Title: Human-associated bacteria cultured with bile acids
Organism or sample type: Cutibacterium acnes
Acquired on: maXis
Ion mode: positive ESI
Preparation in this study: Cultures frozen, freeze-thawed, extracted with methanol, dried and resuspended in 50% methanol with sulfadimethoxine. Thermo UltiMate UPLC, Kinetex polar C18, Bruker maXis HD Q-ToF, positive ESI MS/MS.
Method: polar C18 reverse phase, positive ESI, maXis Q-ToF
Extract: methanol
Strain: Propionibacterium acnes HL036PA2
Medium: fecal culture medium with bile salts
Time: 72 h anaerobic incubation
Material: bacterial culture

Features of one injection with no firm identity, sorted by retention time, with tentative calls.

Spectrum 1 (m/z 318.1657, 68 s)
75.0558 18 C2H7N2O+
84.0794 28
86.0965 100 C5H12N+
102.0545 30 C4H8NO2+
120.0805 14 C8H10N+
124.0380 17 C6H6NO2+
129.1044 16
142.0874 17
143.1176 93 C7H15N2O+
144.1201 13
151.0896 13
155.0809 15 C7H11N2O2+
232.1426 19
304.1328 13
C13H24N3O6+; most likely C13H23N3O6 as [M+H]+. No structure assigned. (p = 0.80).
Candidates for C13H23N3O6 [M+H]+, with the chance of each: Gly-Ile-Glu, CCC(C)C(NC(=O)CN)C(=O)NC(CCC(=O)O)C(=O)O 15%; CCC(C)C(NC(=O)CN)C(=O)NC(C(=O)O)C(C)C(=O)O (in silico) 9%; Gly-Leu-Glu, CC(C)CC(NC(=O)CN)C(=O)NC(CCC(=O)O)C(=O)O 7%; not listed 69%

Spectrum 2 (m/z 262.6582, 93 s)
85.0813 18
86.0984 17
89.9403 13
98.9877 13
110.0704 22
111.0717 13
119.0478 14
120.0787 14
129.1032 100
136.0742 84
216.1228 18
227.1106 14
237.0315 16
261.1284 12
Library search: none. No confident formula.

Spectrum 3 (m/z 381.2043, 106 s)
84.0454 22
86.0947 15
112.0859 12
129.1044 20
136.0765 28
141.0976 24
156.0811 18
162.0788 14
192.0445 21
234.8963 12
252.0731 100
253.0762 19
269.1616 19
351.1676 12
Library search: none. No confident formula. By mass alone: 156.0811 C11H10N+, 112.0859 C5H10N3+.

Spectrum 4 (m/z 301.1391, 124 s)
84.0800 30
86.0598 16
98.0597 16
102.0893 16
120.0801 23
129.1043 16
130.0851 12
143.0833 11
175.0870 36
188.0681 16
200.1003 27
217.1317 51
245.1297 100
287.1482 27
Tentative composition C13H21N2O6+. Another ion of the same compound would help confirm this.

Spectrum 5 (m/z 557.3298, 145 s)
86.0594 11 C4H8NO+
86.0960 16 C5H12N+
127.0849 11
143.1167 10 C7H15N2O+
171.0751 18 C7H11N2O3+
171.1498 57
189.0865 96 C7H13N2O4+
199.1439 50 C10H19N2O2+
215.1387 22 C10H19N2O3+
245.1133 13
256.1651 100 C12H22N3O3+
257.1702 11
341.2556 19
369.2485 11
C25H45N6O8+; most likely C25H44N6O8 as [M+H]+. No structure assigned. (p = 0.83)

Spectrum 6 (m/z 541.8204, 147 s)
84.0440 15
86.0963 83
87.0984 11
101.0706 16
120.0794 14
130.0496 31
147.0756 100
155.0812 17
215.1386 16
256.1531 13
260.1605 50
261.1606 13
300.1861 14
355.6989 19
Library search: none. No confident formula. By mass alone: 147.0756 C5H11N2O3+, 130.0496 C5H8NO3+, 101.0706 C4H9N2O+, 86.0963 C5H12N+, 84.0440 C4H6NO+.

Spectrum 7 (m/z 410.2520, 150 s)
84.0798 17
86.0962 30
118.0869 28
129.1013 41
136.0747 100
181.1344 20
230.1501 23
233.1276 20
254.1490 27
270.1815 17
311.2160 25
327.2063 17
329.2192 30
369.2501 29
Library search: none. No confident formula. By mass alone: 86.0962 C5H12N+, 84.0798 C5H10N+.

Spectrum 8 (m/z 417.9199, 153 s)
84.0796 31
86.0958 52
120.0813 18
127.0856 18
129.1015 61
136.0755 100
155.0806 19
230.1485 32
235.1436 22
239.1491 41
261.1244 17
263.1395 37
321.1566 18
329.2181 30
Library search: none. No confident formula. By mass alone: 136.0755 C8H10NO+, 120.0813 C8H10N+, 86.0958 C5H12N+, 84.0796 C5H10N+.
